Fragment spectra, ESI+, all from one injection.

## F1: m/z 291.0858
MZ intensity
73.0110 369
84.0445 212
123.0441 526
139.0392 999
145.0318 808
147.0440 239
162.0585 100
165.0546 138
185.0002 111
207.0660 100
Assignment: [M+H]+ of C15H14O6; a weak lead is epicatechin, Oc1cc(O)c2c(c1)OC(c1ccc(O)c(O)c1)C(O)C2 or something close to it. Likely class: Flavonoids. It comes off at 0.7 min.
Assigned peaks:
- 123.0441 C7H7O2+
- 139.0392 C7H7O3+
- 147.0440 C9H7O2+
- 165.0546 C9H9O3+
- 207.0660 C11H11O4+
Chance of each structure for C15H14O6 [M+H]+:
- epicatechin, Oc1cc(O)c2c(c1)OC(c1ccc(O)c(O)c1)C(O)C2 (47%)
- Oc1cc(O)c(CC2OC2c2ccc(O)c(O)c2)c(O)c1 (12%)
- 2-(2,3-dihydroxyphenyl)-3,4-dihydro-2H-chromene-3,5,7-triol, Oc1cc(O)c2c(c1)OC(c1cccc(O)c1O)C(O)C2 (4%)
- none of these (37%)

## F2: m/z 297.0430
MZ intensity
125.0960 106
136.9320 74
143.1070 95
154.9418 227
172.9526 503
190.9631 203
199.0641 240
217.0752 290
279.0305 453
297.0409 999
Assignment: Unassigned. It comes off at 0.7 min.

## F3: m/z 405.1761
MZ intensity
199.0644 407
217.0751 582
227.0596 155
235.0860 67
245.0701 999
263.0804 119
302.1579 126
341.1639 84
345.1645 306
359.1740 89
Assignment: Ranked ion formulas (unconfirmed): C15H31N2NaO7P+ 0.11. It comes off at 0.7 min.

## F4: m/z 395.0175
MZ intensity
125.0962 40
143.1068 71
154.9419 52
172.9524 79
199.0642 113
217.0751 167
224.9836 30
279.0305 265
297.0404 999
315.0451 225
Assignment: Neutral losses: H3PO4 to 297.0404. Low-mass fragments fit 143.1068 C8H15O2+. It comes off at 0.7 min.

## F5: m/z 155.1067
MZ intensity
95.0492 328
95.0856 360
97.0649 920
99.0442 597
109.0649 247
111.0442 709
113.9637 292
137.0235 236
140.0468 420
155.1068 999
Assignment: Likely formula C9H14O2 ([M+H]+, ion C9H15O2+). It comes off at 0.8 min.
Assigned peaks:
- 95.0492 C6H7O+
- 95.0856 C7H11+
- 97.0649 C6H9O+
- 99.0442 C5H7O2+
- 109.0649 C7H9O+
- 111.0442 C6H7O2+
- 155.1068 C9H15O2+ precursor

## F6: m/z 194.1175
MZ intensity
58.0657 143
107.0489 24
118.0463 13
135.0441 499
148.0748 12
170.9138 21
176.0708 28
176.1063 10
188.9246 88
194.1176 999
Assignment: Tentatively (4-carboxyphenyl)methyl-trimethylazanium, C[N+](C)(C)Cc1ccc(C(=O)O)cc1 (C11H16NO2, [M]+). A better scan would help confirm this. It comes off at 0.8 min.
Assigned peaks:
- 58.0657 C3H8N+
- 107.0489 C7H7O+
- 135.0441 C8H7O2+
- 194.1176 C11H16NO2+ precursor
Chance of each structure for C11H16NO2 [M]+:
- (4-carboxyphenyl)methyl-trimethylazanium, C[N+](C)(C)Cc1ccc(C(=O)O)cc1 (62%)
- (3-carboxyphenyl)methyl-trimethylazanium, C[N+](C)(C)Cc1cccc(C(=O)O)c1 (3%)
- none of these (35%)

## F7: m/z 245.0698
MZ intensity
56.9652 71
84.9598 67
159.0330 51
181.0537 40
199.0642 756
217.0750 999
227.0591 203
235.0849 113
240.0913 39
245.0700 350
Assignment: Likely metal adduct ion. It comes off at 0.8 min.

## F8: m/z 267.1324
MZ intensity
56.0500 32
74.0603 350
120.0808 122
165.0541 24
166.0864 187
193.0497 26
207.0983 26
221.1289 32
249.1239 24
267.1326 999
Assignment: Low-mass fragments fit 166.0864 C9H12NO2+, 120.0808 C8H10N+, 74.0603 C3H8NO+, 56.0500 C3H6N+. It comes off at 0.9 min.

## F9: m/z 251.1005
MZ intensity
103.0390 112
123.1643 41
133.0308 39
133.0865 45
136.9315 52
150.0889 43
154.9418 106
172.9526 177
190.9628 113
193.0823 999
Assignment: Ion formula probably C10H16N2NaO4+. This ion alone may not settle the call. It comes off at 0.9 min.

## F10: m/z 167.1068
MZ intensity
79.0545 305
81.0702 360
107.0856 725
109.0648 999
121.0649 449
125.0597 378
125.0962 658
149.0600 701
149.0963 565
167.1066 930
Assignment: Likely formula C10H14O2 ([M+H]+, ion C10H15O2+). It comes off at 0.9 min.
Assigned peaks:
- 79.0545 C6H7+
- 81.0702 C6H9+
- 107.0856 C8H11+
- 109.0648 C7H9O+
- 121.0649 C8H9O+
- 125.0597 C7H9O2+
- 125.0962 C8H13O+
- 149.0963 C10H13O+
- 167.1066 C10H15O2+ precursor

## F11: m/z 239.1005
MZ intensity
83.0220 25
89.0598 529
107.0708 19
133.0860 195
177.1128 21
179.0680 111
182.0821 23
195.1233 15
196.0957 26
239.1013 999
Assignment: Likely formula C9H16N2O4 ([M+Na]+, ion C9H16N2NaO4+). It comes off at 0.9 min.
Assigned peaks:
- 89.0598 C4H9O2+
- 133.0860 C6H13O3+
- 179.0680 C8H12NaO3+
- 182.0821 C9H12NO3+
- 239.1013 C9H16N2NaO4+ precursor

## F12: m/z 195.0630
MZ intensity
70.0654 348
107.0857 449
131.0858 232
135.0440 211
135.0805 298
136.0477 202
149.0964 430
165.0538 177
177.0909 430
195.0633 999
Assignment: Not annotated. It comes off at 0.9 min.

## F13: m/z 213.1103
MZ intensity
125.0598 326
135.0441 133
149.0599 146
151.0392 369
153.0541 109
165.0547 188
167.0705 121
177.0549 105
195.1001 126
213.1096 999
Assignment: Ion formula probably C9H18NaO4+. The call may need more than this one scan. It comes off at 1.0 min.

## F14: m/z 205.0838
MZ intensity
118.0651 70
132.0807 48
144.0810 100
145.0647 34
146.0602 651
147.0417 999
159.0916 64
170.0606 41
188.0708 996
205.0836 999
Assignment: Ion formula probably C10H14NaO3+. A better scan would help confirm this. It comes off at 1.0 min.

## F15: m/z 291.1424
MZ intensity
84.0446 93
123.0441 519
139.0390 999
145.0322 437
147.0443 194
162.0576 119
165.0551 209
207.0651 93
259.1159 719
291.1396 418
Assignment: Neutral losses: CH4O to 259.1159. Low-mass fragments fit 123.0441 C7H7O2+, 84.0446 C4H6NO+. It comes off at 1.0 min.

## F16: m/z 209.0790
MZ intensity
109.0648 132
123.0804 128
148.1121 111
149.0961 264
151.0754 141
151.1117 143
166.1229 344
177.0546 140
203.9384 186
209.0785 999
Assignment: Ion formula probably C9H14NaO4+. It comes off at 1.0 min.

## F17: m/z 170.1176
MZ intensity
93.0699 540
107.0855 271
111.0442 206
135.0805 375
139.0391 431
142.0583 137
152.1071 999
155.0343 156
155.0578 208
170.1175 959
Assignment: Likely formula C9H15NO2 ([M+H]+, ion C9H16NO2+). It comes off at 1.0 min.
Assigned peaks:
- 93.0699 C7H9+
- 107.0855 C8H11+
- 111.0442 C6H7O2+
- 135.0805 C9H11O+
- 152.1071 C9H14NO+
- 170.1175 C9H16NO2+ precursor
Chance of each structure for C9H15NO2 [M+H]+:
- 1-(aminomethyl)-5-methyl-8-oxabicyclo[3.2.1]octan-3-one, CC12CCC(CN)(CC(=O)C1)O2 (8%)
- NCC1(CC(=O)O)CC=CCC1 (in silico) (6%)
- none of these (86%)

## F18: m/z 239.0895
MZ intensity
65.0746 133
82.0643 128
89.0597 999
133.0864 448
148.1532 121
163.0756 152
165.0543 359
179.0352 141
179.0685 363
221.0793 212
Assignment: Neutral losses: H2O to 221.0793, C2H4O2 to 179.0685. Low-mass fragments fit 133.0864 C6H13O3+, 89.0597 C4H9O2+. It comes off at 1.1 min.

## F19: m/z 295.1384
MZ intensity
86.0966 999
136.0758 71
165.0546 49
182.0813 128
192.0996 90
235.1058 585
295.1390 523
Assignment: Low-mass fragments fit 136.0758 C8H10NO+, 86.0966 C5H12N+. It comes off at 1.1 min.

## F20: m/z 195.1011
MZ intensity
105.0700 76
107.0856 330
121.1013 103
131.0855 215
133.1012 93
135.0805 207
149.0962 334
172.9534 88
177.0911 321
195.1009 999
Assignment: Neutral losses: H2O to 177.0911, CH2O2 to 149.0962, C2H4O2 to 135.0805, CH2O2 + H2O to 131.0855. Low-mass fragments fit 149.0962 C10H13O+, 135.0805 C9H11O+, 133.1012 C10H13+, 131.0855 C10H11+, 121.1013 C9H13+, 107.0856 C8H11+, 105.0700 C8H9+. It comes off at 1.1 min.

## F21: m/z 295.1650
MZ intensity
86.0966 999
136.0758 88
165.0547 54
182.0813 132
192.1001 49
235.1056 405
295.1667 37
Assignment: [M+H]+ of C15H22N2O4; a weak lead is H-Leu-Tyr-OH, CC(C)CC(N)C(=O)NC(Cc1ccc(O)cc1)C(=O)O or something close to it. Likely class: Carboxylic acids and derivatives. It comes off at 1.1 min.
Assigned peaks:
- 86.0966 C5H12N+
- 136.0758 C8H10NO+
- 165.0547 C9H9O3+
- 182.0813 C9H12NO3+
- 295.1667 C15H23N2O4+ precursor
Chance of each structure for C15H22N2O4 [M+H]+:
- H-Leu-Tyr-OH, CC(C)CC(N)C(=O)NC(Cc1ccc(O)cc1)C(=O)O (63%)
- Ile-Tyr, CCC(C)C(N)C(=O)NC(Cc1ccc(O)cc1)C(=O)O (11%)
- none of these (26%)

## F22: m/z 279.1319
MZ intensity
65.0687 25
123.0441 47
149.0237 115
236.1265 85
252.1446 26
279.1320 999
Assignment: Ion formula probably C12H20N2NaO4+. It comes off at 1.1 min.
Assigned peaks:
- 123.0441 C7H7O2+
- 149.0237 C8H5O3+
- 236.1265 C11H19NNaO3+
- 279.1320 C12H20N2NaO4+ precursor
Chance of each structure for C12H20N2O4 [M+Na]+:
- CC1CC(C(=O)NC(N)=O)(C(C)C(C)C)C(=O)O1 (24%)
- none of these (76%)

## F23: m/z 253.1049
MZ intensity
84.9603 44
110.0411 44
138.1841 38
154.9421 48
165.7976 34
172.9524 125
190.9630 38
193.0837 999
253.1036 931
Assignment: Likely formula C11H18O5 ([M+Na]+, ion C11H18NaO5+). It comes off at 1.1 min.
Assigned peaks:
- 193.0837 C9H14NaO3+
- 253.1036 C11H18NaO5+ precursor

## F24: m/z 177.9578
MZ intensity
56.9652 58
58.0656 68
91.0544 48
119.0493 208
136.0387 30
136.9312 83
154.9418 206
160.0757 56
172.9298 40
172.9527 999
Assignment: Likely inorganic or metal-containing ion. A better scan would help confirm this. It comes off at 1.2 min.

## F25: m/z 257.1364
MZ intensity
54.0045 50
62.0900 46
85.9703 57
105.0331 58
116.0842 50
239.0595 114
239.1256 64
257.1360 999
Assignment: Ion formula probably C11H22NaO5+. A better scan would help confirm this. It comes off at 1.2 min.

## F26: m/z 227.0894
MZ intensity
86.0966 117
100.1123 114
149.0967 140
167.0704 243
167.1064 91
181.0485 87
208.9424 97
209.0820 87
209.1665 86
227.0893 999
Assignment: Neutral losses: C2H6O to 181.0485. It comes off at 1.2 min.

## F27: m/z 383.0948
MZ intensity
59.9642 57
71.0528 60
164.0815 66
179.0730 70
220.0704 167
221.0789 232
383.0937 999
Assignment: Ion formula probably C15H20NaO10+. A better scan would help confirm this. It comes off at 1.3 min.
Assigned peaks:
- 220.0704 C10H13NaO4+•
- 221.0789 C10H14NaO4+
- 383.0937 C15H20NaO10+ precursor

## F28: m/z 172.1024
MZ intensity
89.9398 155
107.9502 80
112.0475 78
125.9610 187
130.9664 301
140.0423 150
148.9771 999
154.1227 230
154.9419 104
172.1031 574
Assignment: Unknown. It comes off at 1.4 min.

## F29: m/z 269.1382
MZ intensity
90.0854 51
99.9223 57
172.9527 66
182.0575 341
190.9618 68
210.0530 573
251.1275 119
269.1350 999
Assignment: Neutral losses: H2O to 251.1275. Ranked ion formulas (unconfirmed): C14H21O5+ 0.89. If right, neutral C14H20O5, [M+H]+. It comes off at 1.4 min.

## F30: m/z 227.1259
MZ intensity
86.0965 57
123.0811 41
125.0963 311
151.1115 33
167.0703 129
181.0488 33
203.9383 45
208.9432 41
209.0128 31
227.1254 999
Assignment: Low-mass fragments fit 151.1115 C10H15O+, 86.0965 C5H12N+. It comes off at 1.4 min.

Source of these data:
Organism or sample type: Homo sapiens
Acquired on: Q Exactive
Preparation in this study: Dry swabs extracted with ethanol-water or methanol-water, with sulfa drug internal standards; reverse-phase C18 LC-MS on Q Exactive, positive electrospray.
Clinical group: Staphylococcus aureus device infection
Method: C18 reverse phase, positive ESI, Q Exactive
Extract: methanol-water (4:1)
Time: day 17
Treatment: bacteriophage therapy with antibiotics
Material: saliva swab
Data set: Bacteriophage
Repository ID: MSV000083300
